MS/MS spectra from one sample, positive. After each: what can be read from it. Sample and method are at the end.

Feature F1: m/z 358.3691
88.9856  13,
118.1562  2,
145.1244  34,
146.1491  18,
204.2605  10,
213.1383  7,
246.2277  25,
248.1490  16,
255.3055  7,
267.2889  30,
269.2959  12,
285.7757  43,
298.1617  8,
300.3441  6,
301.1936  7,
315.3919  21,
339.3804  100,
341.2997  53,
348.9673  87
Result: Ion formula probably C22H48NO2+. A better scan would help confirm this. Much of the strong signal is not assigned to this ion. It comes off at 16.3 min.

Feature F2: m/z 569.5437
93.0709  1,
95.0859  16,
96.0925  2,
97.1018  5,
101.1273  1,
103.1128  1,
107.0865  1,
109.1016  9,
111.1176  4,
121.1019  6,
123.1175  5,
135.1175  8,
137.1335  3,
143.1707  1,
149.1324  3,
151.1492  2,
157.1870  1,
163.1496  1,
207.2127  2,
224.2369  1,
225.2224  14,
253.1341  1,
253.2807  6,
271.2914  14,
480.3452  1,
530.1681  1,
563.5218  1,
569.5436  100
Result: By mass alone: 151.1492 C11H19+, 137.1335 C10H17+, 135.1175 C10H15+, 123.1175 C9H15+, 121.1019 C9H13+, 111.1176 C8H15+, 109.1016 C8H13+, 97.1018 C7H13+, 95.0859 C7H11+. No confident formula. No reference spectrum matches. It comes off at 16.4 min.

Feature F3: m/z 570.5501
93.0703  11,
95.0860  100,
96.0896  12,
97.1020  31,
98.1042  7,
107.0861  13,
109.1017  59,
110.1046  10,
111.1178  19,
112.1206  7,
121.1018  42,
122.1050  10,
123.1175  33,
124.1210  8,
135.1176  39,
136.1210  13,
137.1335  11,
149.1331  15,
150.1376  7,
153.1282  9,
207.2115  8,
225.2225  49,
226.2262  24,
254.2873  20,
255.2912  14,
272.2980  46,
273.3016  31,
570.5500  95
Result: By mass alone: 153.1282 C10H17O+, 149.1331 C11H17+, 137.1335 C10H17+, 135.1176 C10H15+, 123.1175 C9H15+, 121.1018 C9H13+, 111.1178 C8H15+, 109.1017 C8H13+, 107.0861 C8H11+, 97.1020 C7H13+, 95.0860 C7H11+, 93.0703 C7H9+. No confident formula. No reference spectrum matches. It comes off at 16.4 min.

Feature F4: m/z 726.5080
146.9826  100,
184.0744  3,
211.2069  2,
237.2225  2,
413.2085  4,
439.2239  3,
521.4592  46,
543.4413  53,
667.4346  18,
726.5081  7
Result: C38H74NNaO8P+; most likely C38H74NO8P as [M+Na]+. No structure assigned. Estimated probability 0.87. It comes off at 16.4 min.
Assigned peaks: 726.5081 C38H74NNaO8P+ (precursor); 667.4346 C35H65NaO8P+ (loss of C3H9N); 543.4413 C33H60NaO4+; 521.4592 C33H61O4+; 146.9826 C2H5NaO4P+

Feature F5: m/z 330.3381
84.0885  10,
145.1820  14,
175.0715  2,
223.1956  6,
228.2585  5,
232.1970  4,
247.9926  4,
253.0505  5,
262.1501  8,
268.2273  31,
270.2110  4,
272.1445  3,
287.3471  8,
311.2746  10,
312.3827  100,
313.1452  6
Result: Composition C20H44NO2+; not identified further. A better scan would help confirm this. Much of the strong signal is not assigned to this ion. It comes off at 16.4 min.

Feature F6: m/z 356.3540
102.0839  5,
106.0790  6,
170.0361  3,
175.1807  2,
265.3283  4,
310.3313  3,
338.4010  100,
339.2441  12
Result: Ion formula probably C22H46NO2+. Much of the strong signal is not assigned to this ion. It comes off at 16.5 min.

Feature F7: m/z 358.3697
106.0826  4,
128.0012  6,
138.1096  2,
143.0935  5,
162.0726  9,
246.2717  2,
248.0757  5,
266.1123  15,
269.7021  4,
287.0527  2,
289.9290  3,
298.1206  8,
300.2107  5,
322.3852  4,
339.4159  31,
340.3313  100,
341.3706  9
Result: Ion formula probably C22H48NO2+. A better scan would help confirm this. It comes off at 16.5 min.

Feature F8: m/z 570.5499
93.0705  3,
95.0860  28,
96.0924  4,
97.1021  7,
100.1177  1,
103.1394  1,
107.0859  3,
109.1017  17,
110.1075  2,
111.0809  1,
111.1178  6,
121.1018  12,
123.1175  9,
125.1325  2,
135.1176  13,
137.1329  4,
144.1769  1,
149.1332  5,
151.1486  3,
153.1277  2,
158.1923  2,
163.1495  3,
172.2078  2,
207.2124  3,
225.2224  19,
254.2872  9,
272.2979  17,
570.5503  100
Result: Ion formula probably C35H72NO4+. A better scan would help confirm this. Estimated probability 0.64. It comes off at 16.5 min.
Assigned peaks: 570.5503 C35H72NO4+ (precursor); 225.2224 C15H29O+; 207.2124 C15H27+; 172.2078 C11H26N+; 163.1495 C12H19+; 153.1277 C10H17O+; 151.1486 C11H19+; 149.1332 C11H17+; 137.1329 C10H17+; 135.1176 C10H15+; 125.1325 C9H17+; 123.1175 C9H15+; 121.1018 C9H13+; 111.1178 C8H15+; 111.0809 C7H11O+; 109.1017 C8H13+; 107.0859 C8H11+; 97.1021 C7H13+; 95.0860 C7H11+; 93.0705 C7H9+

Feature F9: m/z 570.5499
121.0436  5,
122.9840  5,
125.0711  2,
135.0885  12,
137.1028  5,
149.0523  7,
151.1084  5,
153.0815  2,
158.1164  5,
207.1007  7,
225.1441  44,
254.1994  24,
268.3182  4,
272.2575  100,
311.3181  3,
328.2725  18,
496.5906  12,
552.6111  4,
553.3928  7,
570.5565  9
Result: Ion formula probably C35H72NO4+. A better scan would help confirm this. It comes off at 16.5 min.

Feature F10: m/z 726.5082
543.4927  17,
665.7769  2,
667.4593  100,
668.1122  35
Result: C38H74NNaO8P+; most likely C38H74NO8P as [M+Na]+. No structure assigned. A better scan would help confirm this. Estimated probability 0.81. It comes off at 16.5 min.
Assigned peaks: 543.4927 C33H68O3P+

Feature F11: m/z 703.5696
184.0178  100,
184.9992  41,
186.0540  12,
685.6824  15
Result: Ion formula probably C47H75O4+. A better scan would help confirm this. Much of the strong signal is not assigned to this ion. It comes off at 16.5 min.

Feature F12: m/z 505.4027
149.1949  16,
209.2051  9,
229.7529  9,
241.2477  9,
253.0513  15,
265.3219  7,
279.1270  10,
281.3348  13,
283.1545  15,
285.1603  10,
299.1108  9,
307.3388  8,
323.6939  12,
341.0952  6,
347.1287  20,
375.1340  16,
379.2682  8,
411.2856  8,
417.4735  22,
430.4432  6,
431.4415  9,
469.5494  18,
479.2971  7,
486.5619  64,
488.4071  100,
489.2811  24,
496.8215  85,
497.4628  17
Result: Ion formula probably C30H53N2O4+. A better scan would help confirm this. It comes off at 16.6 min.

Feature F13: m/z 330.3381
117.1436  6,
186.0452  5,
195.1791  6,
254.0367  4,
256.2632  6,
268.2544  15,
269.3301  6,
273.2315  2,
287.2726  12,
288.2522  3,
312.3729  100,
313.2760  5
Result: Ion formula probably C20H44NO2+. Much of the strong signal is not assigned to this ion. It comes off at 16.6 min.

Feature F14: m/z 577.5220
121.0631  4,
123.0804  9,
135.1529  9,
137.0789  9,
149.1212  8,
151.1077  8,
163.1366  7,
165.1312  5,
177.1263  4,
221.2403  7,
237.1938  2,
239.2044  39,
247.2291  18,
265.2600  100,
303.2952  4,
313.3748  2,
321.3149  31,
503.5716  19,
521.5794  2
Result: Ion formula probably C37H69O4+. A better scan would help confirm this. Much of the strong signal is not assigned to this ion. It comes off at 16.7 min.

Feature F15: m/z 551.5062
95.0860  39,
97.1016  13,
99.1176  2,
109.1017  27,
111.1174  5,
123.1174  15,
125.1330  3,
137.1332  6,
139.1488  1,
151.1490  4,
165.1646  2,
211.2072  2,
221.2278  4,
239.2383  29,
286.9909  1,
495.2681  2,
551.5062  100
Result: Composition C35H67O4+; not identified further. Class: Glycerolipids. Estimated probability 1.00. It comes off at 16.7 min.
Assigned peaks: 551.5062 C35H67O4+ (precursor); 239.2383 C16H31O+; 221.2278 C16H29+; 211.2072 C14H27O+; 165.1646 C12H21+; 151.1490 C11H19+; 137.1332 C10H17+; 125.1330 C9H17+; 123.1174 C9H15+; 111.1174 C8H15+; 109.1017 C8H13+; 99.1176 C7H15+; 97.1016 C7H13+; 95.0860 C7H11+

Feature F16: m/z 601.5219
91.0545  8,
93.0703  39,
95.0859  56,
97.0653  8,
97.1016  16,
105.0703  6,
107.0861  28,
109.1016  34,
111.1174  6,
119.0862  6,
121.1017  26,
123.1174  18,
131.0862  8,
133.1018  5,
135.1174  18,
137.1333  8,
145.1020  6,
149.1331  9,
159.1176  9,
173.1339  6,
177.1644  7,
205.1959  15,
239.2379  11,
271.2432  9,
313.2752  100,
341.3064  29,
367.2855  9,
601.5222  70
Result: Ion formula probably C39H69O4+. It comes off at 16.7 min.
Assigned peaks: 601.5222 C39H69O4+ (precursor); 367.2855 C22H39O4+; 341.3064 C21H41O3+; 313.2752 C19H37O3+; 271.2432 C20H31+; 239.2379 C16H31O+; 205.1959 C15H25+; 177.1644 C13H21+; 173.1339 C13H17+; 159.1176 C12H15+; 149.1331 C11H17+; 145.1020 C11H13+; 137.1333 C10H17+; 135.1174 C10H15+; 133.1018 C10H13+; 131.0862 C10H11+; 123.1174 C9H15+; 121.1017 C9H13+; 119.0862 C9H11+; 111.1174 C8H15+; 109.1016 C8H13+; 107.0861 C8H11+; 105.0703 C8H9+; 97.1016 C7H13+; 97.0653 C6H9O+; 95.0859 C7H11+; 93.0703 C7H9+; 91.0545 C7H7+

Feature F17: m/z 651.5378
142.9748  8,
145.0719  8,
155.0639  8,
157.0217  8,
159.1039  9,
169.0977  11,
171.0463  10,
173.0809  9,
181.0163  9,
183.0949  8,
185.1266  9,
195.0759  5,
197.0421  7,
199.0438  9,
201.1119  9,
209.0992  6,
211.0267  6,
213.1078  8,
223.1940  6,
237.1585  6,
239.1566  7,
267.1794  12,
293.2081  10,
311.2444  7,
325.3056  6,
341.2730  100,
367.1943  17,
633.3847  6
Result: Ion formula probably C43H71O4+. A better scan would help confirm this. Much of the strong signal is not assigned to this ion. It comes off at 16.7 min.

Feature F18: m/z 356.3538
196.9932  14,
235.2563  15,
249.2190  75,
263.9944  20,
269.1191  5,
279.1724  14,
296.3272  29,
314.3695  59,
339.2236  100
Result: Ion formula probably C22H46NO2+. Much of the strong signal is not assigned to this ion. It comes off at 16.8 min.

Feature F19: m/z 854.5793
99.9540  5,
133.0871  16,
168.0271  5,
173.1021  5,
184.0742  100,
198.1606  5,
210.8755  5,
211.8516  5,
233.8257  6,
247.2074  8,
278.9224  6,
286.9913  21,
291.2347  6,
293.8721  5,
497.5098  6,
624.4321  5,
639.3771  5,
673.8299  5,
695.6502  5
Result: Ion formula probably C43H85NO13P+. A better scan would help confirm this. Estimated probability 0.73. It comes off at 16.8 min.
Assigned peaks: 497.5098 C36H65+; 247.2074 C17H27O+; 184.0742 C5H15NO4P+; 133.0871 C6H13O3+

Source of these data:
Organism: Homo sapiens
Instrument: LTQ Orbitrap Velos
Treatment: viral protein NSP6 plasmid
Strain: HEK293T
Material: cells
Time: 48 h
Dataset: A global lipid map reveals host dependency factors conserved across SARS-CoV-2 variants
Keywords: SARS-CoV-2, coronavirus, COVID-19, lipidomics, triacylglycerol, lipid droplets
